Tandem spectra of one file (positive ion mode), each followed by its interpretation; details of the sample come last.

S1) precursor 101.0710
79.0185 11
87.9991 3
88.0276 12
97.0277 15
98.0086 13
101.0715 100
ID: Ion C4H9N2O+, likely [M+H]+ of C4H8N2O; structure open. RT 8.5 min.

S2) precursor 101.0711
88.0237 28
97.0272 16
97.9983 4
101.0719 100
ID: Tentative composition C4H9N2O+. RT 8.6 min.

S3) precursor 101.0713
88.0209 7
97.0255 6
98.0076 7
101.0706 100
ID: Ion C4H9N2O+, likely [M+H]+ of C4H8N2O; structure open. RT 8.6 min.

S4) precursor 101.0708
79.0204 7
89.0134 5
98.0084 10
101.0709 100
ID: Tentative composition C4H9N2O+. RT 8.6 min.

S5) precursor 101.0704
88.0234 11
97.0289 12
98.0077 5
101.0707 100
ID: Tentative composition C4H9N2O+. A better scan would help confirm this. RT 8.6 min.

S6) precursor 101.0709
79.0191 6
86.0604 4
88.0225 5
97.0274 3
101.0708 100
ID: Ion C4H9N2O+, likely [M+H]+ of C4H8N2O; structure open. RT 8.6 min.

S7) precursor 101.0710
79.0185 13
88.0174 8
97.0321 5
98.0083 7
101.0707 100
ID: Tentative composition C4H9N2O+. A better scan would help confirm this. RT 8.7 min.

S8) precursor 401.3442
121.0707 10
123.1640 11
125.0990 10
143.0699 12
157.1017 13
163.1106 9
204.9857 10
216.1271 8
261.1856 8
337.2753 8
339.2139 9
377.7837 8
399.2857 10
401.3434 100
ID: Tentative composition C27H45O2+. A better scan would help confirm this. RT 8.7 min.

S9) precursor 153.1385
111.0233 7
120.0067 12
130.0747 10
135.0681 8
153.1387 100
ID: Tentative composition C9H17N2+. A better scan would help confirm this. RT 8.7 min.

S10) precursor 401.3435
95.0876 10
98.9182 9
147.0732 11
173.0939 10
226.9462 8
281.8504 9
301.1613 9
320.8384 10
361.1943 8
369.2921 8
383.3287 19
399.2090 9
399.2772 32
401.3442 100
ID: Tentative composition C27H45O2+. A better scan would help confirm this. RT 8.7 min.

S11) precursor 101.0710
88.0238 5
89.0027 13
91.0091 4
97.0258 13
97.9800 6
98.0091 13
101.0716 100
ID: Tentative composition C4H9N2O+. A better scan would help confirm this. RT 8.7 min.

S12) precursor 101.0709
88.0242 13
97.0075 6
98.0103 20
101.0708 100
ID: Tentative composition C4H9N2O+. RT 8.7 min.

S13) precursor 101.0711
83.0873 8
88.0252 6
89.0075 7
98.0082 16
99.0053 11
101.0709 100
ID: Tentative composition C4H9N2O+. A better scan would help confirm this. RT 8.8 min.

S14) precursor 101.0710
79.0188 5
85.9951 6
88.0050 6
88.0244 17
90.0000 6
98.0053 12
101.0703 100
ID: Tentative composition C4H9N2O+. A better scan would help confirm this. RT 8.8 min.

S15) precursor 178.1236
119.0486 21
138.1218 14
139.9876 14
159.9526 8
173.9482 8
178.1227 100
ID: Ion formula C11H16NO+; adduct and structure open. A better scan would help confirm this. RT 8.8 min.

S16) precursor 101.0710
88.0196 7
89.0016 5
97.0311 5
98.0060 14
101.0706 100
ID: Tentative composition C4H9N2O+. A better scan would help confirm this. RT 8.9 min.

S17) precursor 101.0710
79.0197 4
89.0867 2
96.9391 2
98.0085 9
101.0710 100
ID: Ion C4H9N2O+, likely [M+H]+ of C4H8N2O; structure open. RT 8.9 min.

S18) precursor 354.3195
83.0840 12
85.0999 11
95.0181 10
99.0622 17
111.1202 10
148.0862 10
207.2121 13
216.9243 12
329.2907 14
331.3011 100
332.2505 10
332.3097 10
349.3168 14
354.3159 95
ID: Formula: undetermined. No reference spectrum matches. RT 9.0 min.

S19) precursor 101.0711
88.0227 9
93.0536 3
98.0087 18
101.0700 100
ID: Tentative composition C4H9N2O+. RT 9.0 min.

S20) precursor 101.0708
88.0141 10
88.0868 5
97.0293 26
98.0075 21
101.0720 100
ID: Tentative composition C4H9N2O+. A better scan would help confirm this. RT 9.0 min.

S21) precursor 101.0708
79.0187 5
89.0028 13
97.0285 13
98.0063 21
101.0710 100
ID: Tentative composition C4H9N2O+. A better scan would help confirm this. RT 9.1 min.

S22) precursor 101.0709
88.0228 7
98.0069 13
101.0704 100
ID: Ion formula C4H9N2O+; adduct and structure open. A better scan would help confirm this. RT 9.1 min.

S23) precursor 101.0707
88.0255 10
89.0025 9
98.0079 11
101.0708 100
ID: Tentative composition C4H9N2O+. A better scan would help confirm this. RT 9.1 min.

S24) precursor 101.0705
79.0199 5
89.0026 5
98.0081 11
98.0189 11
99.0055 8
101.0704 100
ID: Tentative composition C4H9N2O+. RT 9.1 min.

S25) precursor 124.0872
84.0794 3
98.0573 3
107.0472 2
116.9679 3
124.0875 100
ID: Tentative composition C6H10N3+. A better scan would help confirm this. RT 9.1 min.

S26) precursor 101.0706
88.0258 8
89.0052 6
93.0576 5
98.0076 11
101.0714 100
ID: Tentative composition C4H9N2O+. A better scan would help confirm this. RT 9.1 min.

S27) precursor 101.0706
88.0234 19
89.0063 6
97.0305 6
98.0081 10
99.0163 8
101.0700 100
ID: Tentative composition C4H9N2O+. RT 9.2 min.

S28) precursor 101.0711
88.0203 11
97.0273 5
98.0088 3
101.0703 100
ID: Tentative composition C4H9N2O+. RT 9.2 min.

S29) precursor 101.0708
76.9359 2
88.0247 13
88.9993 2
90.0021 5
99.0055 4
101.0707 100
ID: Ion C4H9N2O+, likely [M+H]+ of C4H8N2O; structure open. RT 9.2 min.

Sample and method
Species: Mus musculus
MS platform: maXis
Health: autism spectrum disorder model
Title: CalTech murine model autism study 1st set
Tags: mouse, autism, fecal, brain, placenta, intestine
